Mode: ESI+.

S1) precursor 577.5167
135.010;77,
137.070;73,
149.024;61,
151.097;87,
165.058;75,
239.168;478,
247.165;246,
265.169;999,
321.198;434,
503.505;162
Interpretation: Composition C37H69O4+; not identified further. A better scan would help confirm this. It comes off at 48.4 min.

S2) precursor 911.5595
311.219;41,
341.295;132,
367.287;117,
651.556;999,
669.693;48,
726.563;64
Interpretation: Ion C49H84O13P+, likely [M+H]+ of C49H83O13P; structure open. A better scan would help confirm this. Estimated probability 0.87. It comes off at 48.6 min.
Peaks: m/z 651.556 C40H75O6+

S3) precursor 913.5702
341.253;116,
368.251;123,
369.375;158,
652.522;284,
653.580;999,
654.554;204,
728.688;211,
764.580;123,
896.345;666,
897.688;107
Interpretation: A weak lead: PI 40:6, C49H83O13P, [M+H]+. The selected precursor is its M+2 isotope peak. Estimated probability 0.53. It comes off at 48.7 min.

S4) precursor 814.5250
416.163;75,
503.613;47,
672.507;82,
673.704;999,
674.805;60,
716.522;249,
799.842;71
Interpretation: Best ion formula, uncertain: C47H75NO8P+. The selected precursor is its M+2 isotope peak. It comes off at 48.9 min.

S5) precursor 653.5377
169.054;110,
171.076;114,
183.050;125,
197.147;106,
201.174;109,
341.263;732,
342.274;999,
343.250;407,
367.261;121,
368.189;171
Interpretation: Best ion formula, uncertain: C43H71O4+. The selected precursor is its M+2 isotope peak. It comes off at 49.0 min.

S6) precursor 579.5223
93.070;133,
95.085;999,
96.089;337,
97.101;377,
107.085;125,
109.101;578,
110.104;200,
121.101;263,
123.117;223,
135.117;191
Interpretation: Tentative formulas, best first: C39H67N2O+, score 0.13. Fragments with one fitting formula: 135.117 C10H15+, 123.117 C9H15+, 121.101 C9H13+, 109.101 C8H13+, 107.085 C8H11+, 97.101 C7H13+, 95.085 C7H11+, 93.070 C7H9+. It comes off at 49.0 min.

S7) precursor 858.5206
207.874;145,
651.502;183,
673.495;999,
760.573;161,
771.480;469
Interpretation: Ion C46H78NNaO10P+, likely [M+Na]+ of C46H78NO10P; structure open. A better scan would help confirm this. Estimated probability 0.91. It comes off at 49.0 min.

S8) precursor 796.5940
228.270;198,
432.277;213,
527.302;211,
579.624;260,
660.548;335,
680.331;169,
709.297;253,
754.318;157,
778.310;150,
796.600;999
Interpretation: Best ion formula, uncertain: C42H85NO10P+. The selected precursor is its M+2 isotope peak. It comes off at 49.2 min.

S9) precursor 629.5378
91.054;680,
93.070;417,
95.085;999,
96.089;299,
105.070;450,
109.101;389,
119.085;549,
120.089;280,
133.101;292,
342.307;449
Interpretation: Best ion formula, uncertain: C41H71O4+. It comes off at 49.4 min.

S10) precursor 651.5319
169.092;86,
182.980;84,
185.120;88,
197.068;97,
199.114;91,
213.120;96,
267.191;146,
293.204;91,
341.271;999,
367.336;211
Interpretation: Composition C43H71O4+; not identified further. A better scan would help confirm this. It comes off at 49.6 min.

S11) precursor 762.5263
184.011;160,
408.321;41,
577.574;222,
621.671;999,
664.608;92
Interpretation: Composition C40H77NO10P+; not identified further. A better scan would help confirm this. Much of the strong signal is not assigned to this ion. It comes off at 49.8 min.

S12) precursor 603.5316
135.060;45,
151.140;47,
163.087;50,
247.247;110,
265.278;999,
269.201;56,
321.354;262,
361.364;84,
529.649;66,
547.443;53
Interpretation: Best ion formula, uncertain: C39H71O4+. It comes off at 50.1 min.

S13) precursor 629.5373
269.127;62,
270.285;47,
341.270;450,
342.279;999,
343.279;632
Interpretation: Best ion formula, uncertain: C41H71O4+. The selected precursor is its M+2 isotope peak. It comes off at 50.4 min.

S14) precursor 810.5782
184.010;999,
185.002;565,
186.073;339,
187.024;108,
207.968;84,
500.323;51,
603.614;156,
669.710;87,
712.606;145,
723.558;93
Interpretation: A weak lead: PE 40:6, C45H78NO8P, [M+NH4]+. The selected precursor is its M+1 isotope peak. Estimated probability 0.58. It comes off at 50.5 min.

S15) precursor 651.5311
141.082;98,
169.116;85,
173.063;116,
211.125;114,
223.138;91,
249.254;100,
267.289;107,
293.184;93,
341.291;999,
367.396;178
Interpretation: Composition C43H71O4+; not identified further. A better scan would help confirm this. Much of the strong signal is not assigned to this ion. It comes off at 50.7 min.

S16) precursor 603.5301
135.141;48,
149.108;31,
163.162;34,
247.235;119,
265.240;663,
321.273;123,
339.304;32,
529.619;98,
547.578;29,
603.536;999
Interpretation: Composition C39H71O4+; not identified further. A better scan would help confirm this. It comes off at 51.1 min.

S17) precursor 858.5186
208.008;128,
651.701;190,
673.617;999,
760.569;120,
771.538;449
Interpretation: Composition C46H78NNaO10P+; not identified further. A better scan would help confirm this. Much of the strong signal is not assigned to this ion. It comes off at 51.2 min.

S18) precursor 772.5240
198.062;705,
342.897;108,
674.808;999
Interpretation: Composition C45H75NO7P+; not identified further. A better scan would help confirm this. Much of the strong signal is not assigned to this ion. It comes off at 51.8 min.

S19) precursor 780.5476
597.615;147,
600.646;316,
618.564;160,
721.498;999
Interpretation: Best ion formula, uncertain: C42H80NNaO8P+. Estimated probability 0.66. It comes off at 51.9 min.
Peaks: m/z 721.498 C39H73NNaO7P+•

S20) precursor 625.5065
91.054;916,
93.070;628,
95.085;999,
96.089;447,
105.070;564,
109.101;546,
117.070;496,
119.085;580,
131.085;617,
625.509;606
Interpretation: Fragments with one fitting formula: 131.085 C10H11+, 119.085 C9H11+, 117.070 C9H9+, 109.101 C8H13+, 105.070 C8H9+, 95.085 C7H11+, 93.070 C7H9+, 91.054 C7H7+. It comes off at 52.3 min.

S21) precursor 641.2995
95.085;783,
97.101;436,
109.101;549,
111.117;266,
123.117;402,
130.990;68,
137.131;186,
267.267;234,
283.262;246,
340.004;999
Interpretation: Fragments with one fitting formula: 137.131 C10H17+, 123.117 C9H15+, 111.117 C8H15+, 109.101 C8H13+, 97.101 C7H13+, 95.085 C7H11+. It comes off at 52.4 min.

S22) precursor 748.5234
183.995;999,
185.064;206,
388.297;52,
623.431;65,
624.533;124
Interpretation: Ion C43H75NO7P+, likely [M+H]+ of C43H74NO7P; structure open. Class: Glycerophospholipids. A better scan would help confirm this. Estimated probability 0.80. It comes off at 52.6 min.
Peaks: m/z 388.297 C21H43NO3P+; m/z 624.533 C41H70NO3+

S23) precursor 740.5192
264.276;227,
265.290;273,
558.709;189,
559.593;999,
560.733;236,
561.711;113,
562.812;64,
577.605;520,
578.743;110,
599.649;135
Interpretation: Best ion formula, uncertain: C41H75NO8P+. Much of the strong signal is not assigned to this ion. It comes off at 52.7 min.

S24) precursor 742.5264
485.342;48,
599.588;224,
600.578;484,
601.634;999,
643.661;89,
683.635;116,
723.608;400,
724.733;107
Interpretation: Best ion formula, uncertain: C41H75NO8P+. The selected precursor is its M+2 isotope peak. It comes off at 52.8 min.

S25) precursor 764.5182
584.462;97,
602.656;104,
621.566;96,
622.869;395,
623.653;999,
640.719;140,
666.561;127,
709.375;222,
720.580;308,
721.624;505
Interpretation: Composition C43H75NO8P+; not identified further. A better scan would help confirm this. Much of the strong signal is not assigned to this ion. It comes off at 53.1 min.

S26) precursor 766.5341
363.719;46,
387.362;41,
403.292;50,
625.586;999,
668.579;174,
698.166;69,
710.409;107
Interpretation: Composition C43H77NO8P+; not identified further. A better scan would help confirm this. Much of the strong signal is not assigned to this ion. It comes off at 53.1 min.

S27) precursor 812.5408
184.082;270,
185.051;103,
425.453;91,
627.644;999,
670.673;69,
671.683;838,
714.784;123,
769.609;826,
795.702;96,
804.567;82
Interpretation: Composition C44H79NO10P+; not identified further. A better scan would help confirm this. Much of the strong signal is not assigned to this ion. It comes off at 53.2 min.

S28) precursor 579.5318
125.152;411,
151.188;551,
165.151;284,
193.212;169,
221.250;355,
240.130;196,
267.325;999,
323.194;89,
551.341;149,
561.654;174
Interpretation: Composition C37H71O4+; not identified further. A better scan would help confirm this. It comes off at 53.3 min.

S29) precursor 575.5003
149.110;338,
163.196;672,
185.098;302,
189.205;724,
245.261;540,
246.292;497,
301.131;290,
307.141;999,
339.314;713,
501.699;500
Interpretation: Composition C37H67O4+; not identified further. A better scan would help confirm this. It comes off at 53.3 min.

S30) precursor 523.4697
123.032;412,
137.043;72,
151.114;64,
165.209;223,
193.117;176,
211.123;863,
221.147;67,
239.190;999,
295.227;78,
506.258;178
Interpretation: Composition C33H63O4+; not identified further. A better scan would help confirm this. It comes off at 53.5 min.

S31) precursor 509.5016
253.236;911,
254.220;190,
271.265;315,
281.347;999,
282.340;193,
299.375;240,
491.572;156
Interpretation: Composition C32H65N2O2+; not identified further. A better scan would help confirm this. Much of the strong signal is not assigned to this ion. It comes off at 53.7 min.

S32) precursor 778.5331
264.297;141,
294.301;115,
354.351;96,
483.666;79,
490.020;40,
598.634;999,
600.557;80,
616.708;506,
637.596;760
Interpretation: Best ion formula, uncertain: C44H77NO8P+. Much of the strong signal is not assigned to this ion. It comes off at 54.2 min.

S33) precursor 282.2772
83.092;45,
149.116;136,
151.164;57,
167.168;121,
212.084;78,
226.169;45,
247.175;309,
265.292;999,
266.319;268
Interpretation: Composition C18H36NO+; not identified further. A better scan would help confirm this. Much of the strong signal is not assigned to this ion. It comes off at 55.0 min.

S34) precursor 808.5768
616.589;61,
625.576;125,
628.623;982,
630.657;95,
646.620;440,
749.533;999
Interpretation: A weak lead: PC 36:2, C44H84NO8P, [M+Na]+. A better scan would help confirm this. Estimated probability 0.65. It comes off at 55.0 min.
Peaks: m/z 625.576 C39H77O5+; m/z 628.623 C39H82NO4+; m/z 749.533 C41H77NNaO7P+•

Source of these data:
Species: Mus musculus
Mass spectrometer: LTQ Orbitrap Velos
Strain: C57BL/6J
Extract: MPLEx chloroform/methanol, lipid phase
Material: brain cortex
Time: 2 days
Treatment: mock (PBS)
Method: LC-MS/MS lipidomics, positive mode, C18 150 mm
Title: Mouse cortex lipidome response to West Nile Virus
